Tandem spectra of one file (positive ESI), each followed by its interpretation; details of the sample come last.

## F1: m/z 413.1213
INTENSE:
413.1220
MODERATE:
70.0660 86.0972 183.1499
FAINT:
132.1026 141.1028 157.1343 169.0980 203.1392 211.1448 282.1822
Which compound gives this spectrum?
Small ions: 169.0980 C8H13N2O2+, 157.1343 C8H17N2O+, 141.1028 C7H13N2O+, 86.0972 C5H12N+, 70.0660 C4H8N+. Possible markers: 86.0972 (leucine or isoleucine immonium), 70.0660 (proline immonium). No confident formula. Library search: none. RT 572 s.

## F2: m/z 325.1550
INTENSE:
107.0498 [C7H7O+] 130.0657 [C9H8N+] 234.0918 [C16H12NO+ (loss of C3H9NO2)] 294.1134 [C18H16NO3+ (loss of CH5N)] 325.1554 [C19H21N2O3+ (precursor)]
MODERATE:
85.0290 [C4H5O2+] 88.0401 [C3H6NO2+] 131.0689 132.0812 [C9H10N+] 188.0713 [C11H10NO2+] 201.0555 [C12H9O3+] 219.1137 [C12H15N2O2+] 238.1235 [C16H16NO+ (loss of C3H5NO2)] 265.0861 292.0742 293.0808 295.1162 307.0969
What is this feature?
C19H21N2O3+; most likely C19H20N2O3 as [M+H]+. No structure assigned. RT 572 s.

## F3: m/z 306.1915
INTENSE:
71.0864 [C5H11+] 99.0445 [C5H7O2+] 103.0394 [C4H7O3+] 109.0653 [C7H9O+] 149.0238 [C8H5O3+] 219.1752 289.1799
MODERATE:
69.0342 [C4H5O+] 81.0705 [C6H9+] 85.0290 [C4H5O2+] 91.0546 [C7H7+] 95.0863 [C7H11+] 111.0810 [C7H11O+] 121.0651 [C8H9O+] 127.0392 [C6H7O3+] 220.1774 235.1326 261.1034
Identity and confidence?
Tentative composition C14H28NO6+. This ion alone may not settle the call. RT 572 s.

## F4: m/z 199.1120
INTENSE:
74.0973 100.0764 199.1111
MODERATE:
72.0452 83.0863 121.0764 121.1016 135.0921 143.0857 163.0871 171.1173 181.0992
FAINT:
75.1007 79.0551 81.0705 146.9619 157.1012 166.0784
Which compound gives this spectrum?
Ion formula C14H15O+; adduct and structure open. This ion alone may not settle the call. Some main peaks are unassigned, so the spectrum may be mixed. RT 572 s.

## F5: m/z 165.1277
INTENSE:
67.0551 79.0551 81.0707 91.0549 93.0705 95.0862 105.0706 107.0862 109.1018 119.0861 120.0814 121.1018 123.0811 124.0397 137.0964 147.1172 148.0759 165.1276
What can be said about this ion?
Precursor loses H2O to 147.1172, C2H4 to 137.0964, C3H6 to 123.0811, C2H6O to 119.0861. Small ions: 147.1172 C11H15+, 137.0964 C9H13O+, 123.0811 C8H11O+, 121.1018 C9H13+, 120.0814 C8H10N+, 119.0861 C9H11+, 109.1018 C8H13+, 107.0862 C8H11+, 105.0706 C8H9+, 95.0862 C7H11+, 93.0705 C7H9+, 91.0549 C7H7+, 81.0707 C6H9+, 79.0551 C6H7+, 67.0551 C5H7+. Possible markers: 120.0814 (phenylalanine immonium), 91.0549 (benzyl or tropylium). No confident formula. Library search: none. RT 573 s.

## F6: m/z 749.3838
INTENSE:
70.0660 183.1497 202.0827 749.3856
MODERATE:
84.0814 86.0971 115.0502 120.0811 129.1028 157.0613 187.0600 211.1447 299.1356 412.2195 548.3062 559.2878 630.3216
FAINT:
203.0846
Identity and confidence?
Small ions: 157.0613 C6H9N2O3+, 129.1028 C6H13N2O+, 120.0811 C8H10N+, 86.0971 C5H12N+, 84.0814 C5H10N+, 70.0660 C4H8N+. Possible markers: 120.0811 (phenylalanine immonium), 86.0971 (leucine or isoleucine immonium), 70.0660 (proline immonium). No confident formula. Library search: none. RT 573 s.

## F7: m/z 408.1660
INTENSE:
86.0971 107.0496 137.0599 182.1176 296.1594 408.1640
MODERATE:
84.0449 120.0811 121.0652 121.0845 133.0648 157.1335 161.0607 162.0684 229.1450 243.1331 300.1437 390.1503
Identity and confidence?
Small ions: 121.0652 C8H9O+, 120.0811 C8H10N+, 107.0496 C7H7O+, 86.0971 C5H12N+, 84.0449 C4H6NO+. Possible markers: 120.0811 (phenylalanine immonium), 86.0971 (leucine or isoleucine immonium). No confident formula. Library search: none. RT 573 s.

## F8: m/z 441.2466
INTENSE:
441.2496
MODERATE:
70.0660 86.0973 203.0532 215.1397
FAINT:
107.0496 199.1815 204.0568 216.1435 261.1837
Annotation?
Small ions: 107.0496 C7H7O+, 86.0973 C5H12N+. Possible markers: 86.0973 (leucine or isoleucine immonium). No confident formula. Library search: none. RT 575 s.

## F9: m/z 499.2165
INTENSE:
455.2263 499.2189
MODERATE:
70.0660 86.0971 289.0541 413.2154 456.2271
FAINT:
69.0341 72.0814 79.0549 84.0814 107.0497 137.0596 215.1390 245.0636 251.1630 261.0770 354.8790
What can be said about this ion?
Small ions: 107.0497 C7H7O+, 86.0971 C5H12N+, 84.0814 C5H10N+, 72.0814 C4H10N+. Possible markers: 86.0971 (leucine or isoleucine immonium). No confident formula. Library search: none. RT 575 s.

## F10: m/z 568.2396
INTENSE:
167.0708 [C9H11O3+]
MODERATE:
161.0602 [C10H9O2+] 168.0743 175.0759 [C11H11O2+] 179.0709 [C10H11O3+] 187.0759 [C12H11O2+] 191.0709 [C11H11O3+] 341.1395 [C20H21O5+] 353.1394 359.1494 371.1502 [C21H23O6+] 389.1605 [C21H25O7+]
FAINT:
85.0291 [C4H5O2+] 107.0497 [C7H7O+] 205.0863 [C12H13O3+] 281.1183 [C18H17O3+] 342.1435 372.1532
Best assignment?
Tentatively Scorzonoside, COc1cc(C2Oc3c(OC)cc(C=CCO)cc3C2CO)cc(OC)c1OC1OC(CO)C(O)C(O)C1O or a related isomer (C27H34O12, [M+NH4]+). Likely class: 2-arylbenzofuran flavonoids. RT 575 s.
Candidates for C27H34O12 [M+NH4]+, with the chance of each: Scorzonoside, COc1cc(C2Oc3c(OC)cc(C=CCO)cc3C2CO)cc(OC)c1OC1OC(CO)C(O)C(O)C1O 0.13; COc1cc(C2Oc3c(OC)cc(C=CCO)cc3C2COC2OC(CO)C(O)C(O)C2O)cc(OC)c1O 0.04; something else 0.83

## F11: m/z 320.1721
INTENSE:
136.0623 [C5H6N5+] 148.0622 [C6H6N5+] 204.1250 [C10H14N5+] 320.1728 [C15H22N5O3+ (precursor)]
MODERATE:
69.0707 [C5H9+] 117.0553 [C5H9O3+] 205.1285
FAINT:
71.0499 73.0293 99.0449 [C5H7O2+] 137.0653 257.1758
Identity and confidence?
C15H22N5O3+; most likely C15H21N5O3 as [M+H]+. No structure assigned. RT 575 s.
Candidates for C15H21N5O3 [M+H]+, with the chance of each: CC(C)=CCNc1ncnc2c1ncn2C1CC(O)C(CO)O1 0.30; 5  -Deoxy-deoxyzeatin riboside, CC(C)=CCNc1ncnc2c1ncn2C1OC(C)C(O)C1O 0.04; something else 0.66

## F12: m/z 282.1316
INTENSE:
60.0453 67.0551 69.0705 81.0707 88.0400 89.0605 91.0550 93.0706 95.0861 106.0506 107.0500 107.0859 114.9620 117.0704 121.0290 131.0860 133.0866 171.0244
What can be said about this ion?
Small ions: 133.0866 C6H13O3+, 131.0860 C10H11+, 117.0704 C9H9+, 107.0859 C8H11+, 106.0506 C3H8NO3+, 95.0861 C7H11+, 93.0706 C7H9+, 91.0550 C7H7+, 89.0605 C4H9O2+, 88.0400 C3H6NO2+, 81.0707 C6H9+, 69.0705 C5H9+, 67.0551 C5H7+. Possible markers: 133.0866 (polyethylene glycol unit), 91.0550 (benzyl or tropylium), 89.0605 (polyethylene glycol unit). No confident formula. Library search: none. RT 576 s.

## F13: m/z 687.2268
INTENSE:
205.0477 [C9H10NaO4+] 687.2261 [C32H40NaO15+ (precursor)]
MODERATE:
107.0498 [C7H7O+] 123.0446 [C7H7O2+] 206.0509 279.0847 [C12H16NaO6+]
Best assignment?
C32H40NaO15+; most likely C32H40O15 as [M+Na]+. No structure assigned. RT 576 s.

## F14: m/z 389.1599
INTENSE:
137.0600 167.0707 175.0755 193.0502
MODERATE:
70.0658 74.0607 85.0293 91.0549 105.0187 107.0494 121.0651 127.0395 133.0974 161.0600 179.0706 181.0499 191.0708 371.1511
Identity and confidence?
Small ions: 133.0974 C5H13N2O2+, 127.0395 C6H7O3+, 121.0651 C8H9O+, 107.0494 C7H7O+, 105.0187 C3H5O4+, 91.0549 C7H7+, 85.0293 C4H5O2+, 74.0607 C3H8NO+, 70.0658 C4H8N+. Possible markers: 70.0658 (proline immonium). No confident formula. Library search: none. RT 577 s.

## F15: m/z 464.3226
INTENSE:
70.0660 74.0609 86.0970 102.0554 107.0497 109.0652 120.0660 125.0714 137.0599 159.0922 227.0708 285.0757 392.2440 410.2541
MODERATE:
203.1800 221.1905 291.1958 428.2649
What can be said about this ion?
Small ions: 159.0922 C10H11N2+, 125.0714 C6H9N2O+, 120.0660 C4H10NO3+, 109.0652 C7H9O+, 107.0497 C7H7O+, 102.0554 C4H8NO2+, 86.0970 C5H12N+, 74.0609 C3H8NO+. Possible markers: 159.0922 (tryptophan immonium), 86.0970 (leucine or isoleucine immonium). No confident formula. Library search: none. RT 577 s.

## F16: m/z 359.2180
INTENSE:
84.0815 [C5H10N+] 121.0654 [C8H9O+] 126.0919 [C7H12NO+] 131.0496 [C9H7O+] 137.0602 [C8H9O2+] 315.1419
MODERATE:
79.0549 [C6H7+] 87.0447 [C4H7O2+] 107.0497 [C7H7O+] 119.0859 [C9H11+] 161.0604 [C10H9O2+] 163.0755 [C10H11O2+] 167.0707 [C9H11O3+] 274.0721 299.0913 300.0970 324.1808 341.1026
Identity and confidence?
Tentative composition C17H31N2O6+. The call may need more than this one scan. RT 577 s.

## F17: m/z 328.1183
INTENSE:
98.9848 137.0601 [C8H9O2+] 328.1184 [C18H18NO5+ (precursor)]
MODERATE:
164.0710 [C9H10NO2+] 191.0557 251.0697 265.0867 [C17H13O3+ (loss of CH5NO2)] 268.0970 285.1000 293.0815 [C18H13O4+ (loss of H2O + NH3)] 300.1240 [C17H18NO4+ (loss of CO)] 301.1270 310.1082 [C18H16NO4+ (loss of H2O)] 311.0908
FAINT:
163.0637 [C9H9NO2+•] 167.0710 [C9H11O3+] 223.0759 [C15H11O2+] 278.0562
What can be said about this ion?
Tentative composition C18H18NO5+. RT 578 s.

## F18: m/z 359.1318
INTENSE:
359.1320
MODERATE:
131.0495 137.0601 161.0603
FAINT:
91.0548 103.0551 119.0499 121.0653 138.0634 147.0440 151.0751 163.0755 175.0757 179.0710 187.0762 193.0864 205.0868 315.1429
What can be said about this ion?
Precursor loses CO2 to 315.1429. Small ions: 131.0495 C9H7O+, 121.0653 C8H9O+, 103.0551 C8H7+, 91.0548 C7H7+. Tentative formulas, best first: C14H24NaO9+ (74% of fragment height); C20H23O4S+ (74% of fragment height). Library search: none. RT 578 s.

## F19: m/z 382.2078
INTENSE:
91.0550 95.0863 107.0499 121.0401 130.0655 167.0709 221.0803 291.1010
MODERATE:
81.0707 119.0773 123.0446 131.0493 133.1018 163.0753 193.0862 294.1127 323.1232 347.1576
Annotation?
Small ions: 133.1018 C10H13+, 130.0655 C9H8N+, 123.0446 C7H7O2+, 107.0499 C7H7O+, 95.0863 C7H11+, 91.0550 C7H7+, 81.0707 C6H9+. Possible markers: 130.0655 (indole methylene), 91.0550 (benzyl or tropylium). No confident formula. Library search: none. RT 580 s.

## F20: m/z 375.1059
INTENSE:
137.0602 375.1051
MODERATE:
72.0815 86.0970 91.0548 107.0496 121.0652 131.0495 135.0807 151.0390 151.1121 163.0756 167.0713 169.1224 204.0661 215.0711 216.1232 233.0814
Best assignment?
Small ions: 167.0713 C9H11O3+, 151.1121 C10H15O+, 135.0807 C9H11O+, 131.0495 C9H7O+, 121.0652 C8H9O+, 107.0496 C7H7O+, 91.0548 C7H7+, 86.0970 C5H12N+, 72.0815 C4H10N+. No confident formula. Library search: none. RT 580 s.

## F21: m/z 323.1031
INTENSE:
137.0602 [C8H9O2+] 161.0601 [C10H9O2+] 231.0807 [C17H11O+ (loss of CH4N2O3)] 259.0757 263.1073 277.0987 [C17H13N2O2+ (loss of CH2O2)] 291.1023 292.1062 323.1008 [C18H15N2O4+ (precursor)]
MODERATE:
105.0705 [C8H9+] 133.0652 [C9H9O+] 199.0756 [C13H11O2+] 203.0861 [C16H11+] 232.0860 248.0838 [C17H12O2+•] 260.0829 276.0796 278.1027
What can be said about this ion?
C18H15N2O4+; most likely C18H14N2O4 as [M+H]+. No structure assigned. A better scan would help confirm this. RT 580 s.

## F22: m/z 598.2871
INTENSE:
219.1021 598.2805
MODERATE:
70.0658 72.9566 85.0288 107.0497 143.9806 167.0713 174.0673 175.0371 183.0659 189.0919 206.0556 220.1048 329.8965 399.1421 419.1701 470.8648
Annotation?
Small ions: 167.0713 C9H11O3+, 107.0497 C7H7O+, 85.0288 C4H5O2+, 70.0658 C4H8N+. Possible markers: 70.0658 (proline immonium). No confident formula. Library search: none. RT 581 s.

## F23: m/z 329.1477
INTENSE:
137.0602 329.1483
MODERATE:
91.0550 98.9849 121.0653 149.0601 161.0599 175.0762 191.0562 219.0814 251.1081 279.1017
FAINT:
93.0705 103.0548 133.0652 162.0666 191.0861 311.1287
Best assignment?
Small ions: 162.0666 C8H8N3O+, 133.0652 C9H9O+, 121.0653 C8H9O+, 103.0548 C8H7+, 93.0705 C7H9+, 91.0550 C7H7+. Possible markers: 91.0550 (benzyl or tropylium). No confident formula. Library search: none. RT 582 s.

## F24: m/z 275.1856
INTENSE:
67.0550 [C5H7+] 69.0707 [C5H9+] 79.0549 [C6H7+] 81.0707 [C6H9+] 83.0862 [C6H11+] 91.0550 [C7H7+] 93.0707 [C7H9+] 95.0863 [C7H11+] 105.0707 [C8H9+] 107.0861 [C8H11+] 111.0808 [C7H11O+] 119.0861 [C9H11+] 123.0813 [C8H11O+] 161.1326 [C12H17+] 185.1331 [C14H17+ (loss of H10O5)] 203.1437 [C14H19O+ (loss of H8O4)] 221.1540 [C14H21O2+ (loss of 3 H2O)] 239.1652 [C14H23O3+ (loss of 2 H2O)]
Identity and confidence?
C14H27O5+; most likely C14H26O5 as [M+H]+. No structure assigned. RT 582 s.

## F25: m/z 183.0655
INTENSE:
95.0499 [C6H7O+ (loss of C3H4O3)] 97.0656 [C6H9O+ (loss of C3H2O3)] 127.0759 [C7H11O2+ (loss of C2O2)] 137.0966
MODERATE:
67.0551 [C5H7+] 81.0342 [C5H5O+] 95.0864 [C7H11+ (loss of C2O4)] 98.9849 113.9642 119.0861 123.0447 [C7H7O2+ (loss of C2H4O2)] 123.0810 125.0601 [C7H9O2+ (loss of C2H2O2)] 128.0794 140.0473 [C7H8O3+•] 155.0705 [C8H11O3+ (loss of CO)] 165.0913 166.0857
What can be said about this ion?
C9H11O4+; most likely C9H10O4 as [M+H]+. No structure assigned. RT 582 s.

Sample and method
Sample origin: Cyrtopodium glutiniferum
MS platform: Q Exactive Plus
Preparation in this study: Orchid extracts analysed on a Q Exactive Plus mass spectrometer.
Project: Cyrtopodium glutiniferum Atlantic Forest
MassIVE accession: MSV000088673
